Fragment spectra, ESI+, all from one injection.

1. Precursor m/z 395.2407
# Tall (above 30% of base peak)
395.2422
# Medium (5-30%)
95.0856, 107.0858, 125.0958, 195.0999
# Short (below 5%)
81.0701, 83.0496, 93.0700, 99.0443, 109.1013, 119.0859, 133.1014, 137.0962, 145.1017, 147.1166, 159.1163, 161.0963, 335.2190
Likely formula C20H36O6 ([M+Na]+, ion C20H36NaO6+). A better scan would help confirm this. Retention 5.2 min.
Peak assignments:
  81.0701: C6H9+
  83.0496: C5H7O+
  93.0700: C7H9+
  95.0856: C7H11+
  99.0443: C5H7O2+
  107.0858: C8H11+
  109.1013: C8H13+
  119.0859: C9H11+
  125.0958: C8H13O+
  133.1014: C10H13+
  137.0962: C9H13O+
  145.1017: C11H13+
  147.1166: C11H15+
  159.1163: C12H15+
  161.0963: C11H13O+
  195.0999: C9H16NaO3+
  335.2190: C18H32NaO4+ loss of C2H4O2
  395.2422: precursor

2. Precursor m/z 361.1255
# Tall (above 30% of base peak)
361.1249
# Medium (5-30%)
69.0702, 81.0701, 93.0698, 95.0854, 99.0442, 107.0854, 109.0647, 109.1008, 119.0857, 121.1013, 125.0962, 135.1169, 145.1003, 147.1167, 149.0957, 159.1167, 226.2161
Best ion formula, uncertain: C17H22NaO7+. Retention 5.2 min.
Peak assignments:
  69.0702: C5H9+
  81.0701: C6H9+
  93.0698: C7H9+
  95.0854: C7H11+
  99.0442: C5H7O2+
  107.0854: C8H11+
  109.0647: C7H9O+
  109.1008: C8H13+
  119.0857: C9H11+
  121.1013: C9H13+
  125.0962: C8H13O+
  135.1169: C10H15+
  145.1003: C11H13+
  147.1167: C11H15+
  149.0957: C10H13O+
  159.1167: C12H15+
  361.1249: precursor

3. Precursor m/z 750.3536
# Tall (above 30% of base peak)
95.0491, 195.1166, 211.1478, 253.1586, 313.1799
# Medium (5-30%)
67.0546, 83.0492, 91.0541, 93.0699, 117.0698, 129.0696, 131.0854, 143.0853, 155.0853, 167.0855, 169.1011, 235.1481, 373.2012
Likely formula C34H52O17 ([M+NH4]+, ion C34H56NO17+). Retention 5.3 min.
Peak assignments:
  67.0546: C5H7+
  83.0492: C5H7O+
  91.0541: C7H7+
  93.0699: C7H9+
  95.0491: C6H7O+
  117.0698: C9H9+
  129.0696: C10H9+
  131.0854: C10H11+
  143.0853: C11H11+
  155.0853: C12H11+
  167.0855: C13H11+
  169.1011: C13H13+
  195.1166: C15H15+
  211.1478: C16H19+
  235.1481: C18H19+
  253.1586: C18H21O+
  313.1799: C20H25O3+
  373.2012: C22H29O5+

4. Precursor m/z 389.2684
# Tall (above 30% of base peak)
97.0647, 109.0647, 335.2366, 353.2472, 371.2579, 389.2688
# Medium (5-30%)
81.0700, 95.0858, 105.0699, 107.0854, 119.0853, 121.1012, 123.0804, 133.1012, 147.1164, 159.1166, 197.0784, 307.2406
Tentatively 12beta-Hydroxy-3-oxochol-4-en-24-oic Acid, CC(CCC(=O)O)C1CCC2C3CCC4=CC(=O)CCC4(C)C3CC(O)C12C or a related isomer (C24H36O4, [M+H]+). Class: Steroids and steroid derivatives. Retention 5.3 min.
Peak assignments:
  81.0700: C6H9+
  95.0858: C7H11+
  97.0647: C6H9O+
  105.0699: C8H9+
  107.0854: C8H11+
  109.0647: C7H9O+
  119.0853: C9H11+
  121.1012: C9H13+
  123.0804: C8H11O+
  133.1012: C10H13+
  147.1164: C11H15+
  159.1166: C12H15+
  335.2366: C24H31O+ loss of 3 H2O
  353.2472: C24H33O2+ loss of 2 H2O
  371.2579: C24H35O3+ loss of H2O
  389.2688: precursor
Chance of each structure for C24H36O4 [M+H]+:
  34% 12beta-Hydroxy-3-oxochol-4-en-24-oic Acid, CC(CCC(=O)O)C1CCC2C3CCC4=CC(=O)CCC4(C)C3CC(O)C12C
  9% 7alpha-hydroxy-3-oxochol-4-en-24-oate, CC(CCC(=O)O)C1CCC2C3C(O)CC4=CC(=O)CCC4(C)C3CCC12C
  6% CC(CCC(=O)O)C1CCC2C3CCC4=CC(=O)CCC4(C)C3(O)CCC12C
  6% 6beta-Hydroxy-3-oxochol-4-en-24-oic Acid, CC(CCC(=O)O)C1CCC2C3CC(O)C4=CC(=O)CCC4(C)C3CCC12C
  45% something else

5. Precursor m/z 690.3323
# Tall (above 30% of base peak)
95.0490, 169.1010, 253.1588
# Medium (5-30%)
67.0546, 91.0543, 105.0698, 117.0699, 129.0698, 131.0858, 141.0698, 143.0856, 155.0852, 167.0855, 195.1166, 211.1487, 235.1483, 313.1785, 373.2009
Likely formula C32H48O15 ([M+NH4]+, ion C32H52NO15+). Retention 5.3 min.
Peak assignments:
  67.0546: C5H7+
  91.0543: C7H7+
  95.0490: C6H7O+
  105.0698: C8H9+
  117.0699: C9H9+
  129.0698: C10H9+
  131.0858: C10H11+
  141.0698: C11H9+
  143.0856: C11H11+
  155.0852: C12H11+
  167.0855: C13H11+
  169.1010: C13H13+
  195.1166: C15H15+
  211.1487: C16H19+
  235.1483: C18H19+
  253.1588: C18H21O+
  373.2009: C22H29O5+

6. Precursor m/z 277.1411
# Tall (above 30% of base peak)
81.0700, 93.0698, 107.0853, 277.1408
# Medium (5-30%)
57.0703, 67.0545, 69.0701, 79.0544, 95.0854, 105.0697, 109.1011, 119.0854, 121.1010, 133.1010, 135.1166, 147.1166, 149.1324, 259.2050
Likely formula C14H22O4 ([M+Na]+, ion C14H22NaO4+). Retention 5.3 min.
Peak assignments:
  57.0703: C4H9+
  67.0545: C5H7+
  69.0701: C5H9+
  79.0544: C6H7+ loss of C8H15NaO4
  81.0700: C6H9+ loss of C8H13NaO4
  93.0698: C7H9+ loss of C7H13NaO4
  95.0854: C7H11+ loss of C7H11NaO4
  105.0697: C8H9+ loss of C6H13NaO4
  107.0853: C8H11+ loss of C6H11NaO4
  109.1011: C8H13+ loss of C6H9NaO4
  119.0854: C9H11+ loss of C5H11NaO4
  121.1010: C9H13+ loss of C5H9NaO4
  133.1010: C10H13+ loss of C4H9NaO4
  135.1166: C10H15+ loss of C4H7NaO4
  147.1166: C11H15+ loss of C3H7NaO4
  149.1324: C11H17+ loss of C3H5NaO4
  277.1408: precursor

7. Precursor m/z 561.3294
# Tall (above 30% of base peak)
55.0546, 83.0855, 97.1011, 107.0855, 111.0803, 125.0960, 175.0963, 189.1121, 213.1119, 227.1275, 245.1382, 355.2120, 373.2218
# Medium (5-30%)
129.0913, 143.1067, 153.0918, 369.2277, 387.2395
Best ion formula, uncertain: C28H49O11+. Retention 5.3 min.
Peak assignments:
  55.0546: C4H7+
  83.0855: C6H11+
  97.1011: C7H13+
  107.0855: C8H11+
  111.0803: C7H11O+
  125.0960: C8H13O+
  129.0913: C7H13O2+
  143.1067: C8H15O2+
  153.0918: C9H13O2+
  175.0963: C8H15O4+
  189.1121: C9H17O4+
  213.1119: C11H17O4+
  227.1275: C12H19O4+
  245.1382: C12H21O5+
  355.2120: C19H31O6+
  369.2277: C20H33O6+ loss of C8H16O5
  373.2218: C19H33O7+ loss of C9H16O4

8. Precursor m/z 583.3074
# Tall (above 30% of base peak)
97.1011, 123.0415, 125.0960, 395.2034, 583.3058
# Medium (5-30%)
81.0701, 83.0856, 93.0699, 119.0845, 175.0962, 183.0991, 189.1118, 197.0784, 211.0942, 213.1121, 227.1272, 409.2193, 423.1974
Best ion formula, uncertain: C28H48NaO11+. Retention 5.3 min.
Peak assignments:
  81.0701: C6H9+
  83.0856: C6H11+
  93.0699: C7H9+
  97.1011: C7H13+
  119.0845: C9H11+
  123.0415: C5H8NaO2+
  125.0960: C8H13O+
  175.0962: C8H15O4+
  183.0991: C8H16NaO3+
  189.1118: C9H17O4+
  197.0784: C8H14NaO4+
  211.0942: C9H16NaO4+
  213.1121: C11H17O4+
  227.1272: C12H19O4+
  395.2034: C19H32NaO7+ loss of C9H16O4
  409.2193: C20H34NaO7+ loss of C8H14O4
  423.1974: C20H32NaO8+ loss of C8H16O3
  583.3058: precursor

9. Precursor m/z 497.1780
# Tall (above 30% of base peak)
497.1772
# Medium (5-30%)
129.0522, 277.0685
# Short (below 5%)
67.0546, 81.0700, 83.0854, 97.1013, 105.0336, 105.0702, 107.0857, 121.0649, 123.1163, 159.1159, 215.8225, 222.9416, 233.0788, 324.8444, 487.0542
Best ion formula, uncertain: C25H30NaO9+. A better scan would help confirm this. Retention 5.4 min.
Peak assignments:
  67.0546: C5H7+
  81.0700: C6H9+
  83.0854: C6H11+
  97.1013: C7H13+
  105.0336: C7H5O+
  105.0702: C8H9+
  107.0857: C8H11+
  121.0649: C8H9O+
  123.1163: C9H15+
  129.0522: C4H10NaO3+
  159.1159: C12H15+
  233.0788: C11H14NaO4+
  277.0685: C12H14NaO6+
  497.1772: precursor

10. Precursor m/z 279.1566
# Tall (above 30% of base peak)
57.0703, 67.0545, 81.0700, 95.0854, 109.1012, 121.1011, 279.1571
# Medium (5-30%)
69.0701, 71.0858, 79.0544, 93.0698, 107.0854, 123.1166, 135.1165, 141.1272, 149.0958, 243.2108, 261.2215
Best ion formula, uncertain: C14H24NaO4+. Retention 5.4 min.
Peak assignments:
  57.0703: C4H9+
  67.0545: C5H7+
  69.0701: C5H9+
  71.0858: C5H11+
  79.0544: C6H7+
  81.0700: C6H9+ loss of C8H15NaO4
  93.0698: C7H9+ loss of C7H15NaO4
  95.0854: C7H11+ loss of C7H13NaO4
  107.0854: C8H11+ loss of C6H13NaO4
  109.1012: C8H13+ loss of C6H11NaO4
  121.1011: C9H13+ loss of C5H11NaO4
  123.1166: C9H15+ loss of C5H9NaO4
  135.1165: C10H15+ loss of C4H9NaO4
  141.1272: C9H17O+ loss of C5H7NaO3
  149.0958: C10H13O+ loss of C4H11NaO3
  279.1571: precursor

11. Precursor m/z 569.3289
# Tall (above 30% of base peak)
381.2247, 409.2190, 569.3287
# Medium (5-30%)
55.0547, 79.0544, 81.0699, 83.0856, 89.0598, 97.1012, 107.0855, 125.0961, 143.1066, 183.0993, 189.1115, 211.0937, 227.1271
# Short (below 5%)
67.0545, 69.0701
Best ion formula, uncertain: C28H50NaO10+. Retention 5.4 min.
Peak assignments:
  55.0547: C4H7+
  67.0545: C5H7+
  69.0701: C5H9+
  79.0544: C6H7+
  81.0699: C6H9+
  83.0856: C6H11+
  89.0598: C4H9O2+
  97.1012: C7H13+
  107.0855: C8H11+
  125.0961: C8H13O+
  143.1066: C8H15O2+
  183.0993: C8H16NaO3+
  189.1115: C9H17O4+
  211.0937: C9H16NaO4+
  227.1271: C12H19O4+
  381.2247: C19H34NaO6+ loss of C9H16O4
  409.2190: C20H34NaO7+ loss of C8H16O3
  569.3287: precursor

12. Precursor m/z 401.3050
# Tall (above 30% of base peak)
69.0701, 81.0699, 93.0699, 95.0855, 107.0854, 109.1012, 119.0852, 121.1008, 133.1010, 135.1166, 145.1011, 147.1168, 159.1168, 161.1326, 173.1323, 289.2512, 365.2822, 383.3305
Ion formula C26H41O3+; adduct and structure open. Class: Steroids and steroid derivatives. Retention 5.4 min.
Peak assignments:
  69.0701: C5H9+
  81.0699: C6H9+
  93.0699: C7H9+
  95.0855: C7H11+
  107.0854: C8H11+
  109.1012: C8H13+
  119.0852: C9H11+
  121.1008: C9H13+
  133.1010: C10H13+
  135.1166: C10H15+
  145.1011: C11H13+
  147.1168: C11H15+
  159.1168: C12H15+
  161.1326: C12H17+
  173.1323: C13H17+
Chance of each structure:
  11% Inecalcitol, CC(CC#CC(C)(C)O)C1CCC2C(=CC=C3CC(O)CC(O)C3)CCCC21C as [M+H]+
  6% Dihomoavicholic acid, CC(CCCCC(=O)O)C1C(O)CC2C3C(O)CC4CC(O)CCC4(C)C3CCC21C as [M+H-2H2O]+
  5% CC(CCCCC(=O)O)C1CCC2C3C(O)C(O)C4CC(O)CCC4(C)C3CCC12C as [M+H-2H2O]+
  78% something else

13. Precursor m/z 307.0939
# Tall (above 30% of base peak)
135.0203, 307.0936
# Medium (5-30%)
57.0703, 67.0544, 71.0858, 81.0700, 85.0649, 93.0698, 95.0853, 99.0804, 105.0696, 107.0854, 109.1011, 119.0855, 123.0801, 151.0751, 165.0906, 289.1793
Likely formula C17H16O4 ([M+Na]+, ion C17H16NaO4+). Retention 5.4 min.
Peak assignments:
  57.0703: C4H9+
  67.0544: C5H7+
  71.0858: C5H11+
  81.0700: C6H9+
  85.0649: C5H9O+
  93.0698: C7H9+
  95.0853: C7H11+
  99.0804: C6H11O+
  105.0696: C8H9+
  107.0854: C8H11+
  119.0855: C9H11+ loss of C8H5NaO4
  123.0801: C8H11O+ loss of C9H5NaO3
  151.0751: C9H11O2+ loss of C8H5NaO2
  165.0906: C10H13O2+ loss of C7H3NaO2
  307.0936: precursor

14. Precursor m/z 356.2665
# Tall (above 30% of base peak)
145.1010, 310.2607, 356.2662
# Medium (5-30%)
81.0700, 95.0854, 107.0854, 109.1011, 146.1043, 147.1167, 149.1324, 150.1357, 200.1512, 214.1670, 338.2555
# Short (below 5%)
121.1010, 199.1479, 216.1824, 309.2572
Ion formula C24H35O2+; adduct and structure open. The selected precursor is its M+1 isotope peak. Retention 5.4 min.

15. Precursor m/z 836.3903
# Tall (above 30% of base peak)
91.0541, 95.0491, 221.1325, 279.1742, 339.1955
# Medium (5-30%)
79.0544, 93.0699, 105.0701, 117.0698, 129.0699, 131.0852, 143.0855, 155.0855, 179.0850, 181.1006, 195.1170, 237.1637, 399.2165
By mass alone: 155.0855 C12H11+, 143.0855 C11H11+, 131.0852 C10H11+, 129.0699 C10H9+, 117.0698 C9H9+, 105.0701 C8H9+, 95.0491 C6H7O+, 93.0699 C7H9+, 91.0541 C7H7+, 79.0544 C6H7+. Commonly read as 91.0541 (benzyl or tropylium), though other structures fit. Retention 5.4 min.

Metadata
Source given for the study: environmental samples
Instrument: Q Exactive
Study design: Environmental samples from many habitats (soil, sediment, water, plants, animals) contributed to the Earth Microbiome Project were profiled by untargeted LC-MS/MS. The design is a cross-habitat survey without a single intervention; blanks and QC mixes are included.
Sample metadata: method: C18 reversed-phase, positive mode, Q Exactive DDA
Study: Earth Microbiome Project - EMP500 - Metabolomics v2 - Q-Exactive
